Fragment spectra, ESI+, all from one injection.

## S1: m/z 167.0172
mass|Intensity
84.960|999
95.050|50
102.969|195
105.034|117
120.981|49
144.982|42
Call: Reads as calcium adduct ion (CaC2H11N2O2S+). Confidence 0.60. Elutes at 1.6 min.

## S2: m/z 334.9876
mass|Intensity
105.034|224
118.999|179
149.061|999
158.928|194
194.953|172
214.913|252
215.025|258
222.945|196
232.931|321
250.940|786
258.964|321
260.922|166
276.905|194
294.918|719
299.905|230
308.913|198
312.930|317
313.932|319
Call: Likely inorganic or metal-containing ion. Confidence 0.80. Elutes at 3.3 min.

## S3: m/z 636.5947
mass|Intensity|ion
90.977|50|
158.965|222|
226.952|366|
283.264|999|C18H35O2+
284.268|255|
309.280|844|C20H37O2+
310.285|197|
311.294|89|C20H39O2+
390.860|64|
636.594|449|C40H78NO4+ (precursor)
Call: Ion C40H78NO4+, likely [M]+ of C40H78NO4; structure open. A better scan would help confirm this. Confidence 0.81. Elutes at 9.1 min.
Possible structures for C40H78NO4 [M]+ (probability): CCCCCCCCC=CCCCCCCCC(=O)OCC[N+](C)(C)CCOC(=O)CCCCCCCCCCCCCCC (in silico), p=0.17; not listed, p=0.83

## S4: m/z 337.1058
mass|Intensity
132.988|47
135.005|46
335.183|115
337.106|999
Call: Tentative composition C18H18NaO5+. Elutes at 11.3 min.

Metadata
Acquired on: impact
Study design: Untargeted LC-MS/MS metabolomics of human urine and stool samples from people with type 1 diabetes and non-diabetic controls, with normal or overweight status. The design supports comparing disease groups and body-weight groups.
This injection: run type: blank; method: C18 RP-UHPLC, positive mode, Bruker Maxis Impact
Dataset: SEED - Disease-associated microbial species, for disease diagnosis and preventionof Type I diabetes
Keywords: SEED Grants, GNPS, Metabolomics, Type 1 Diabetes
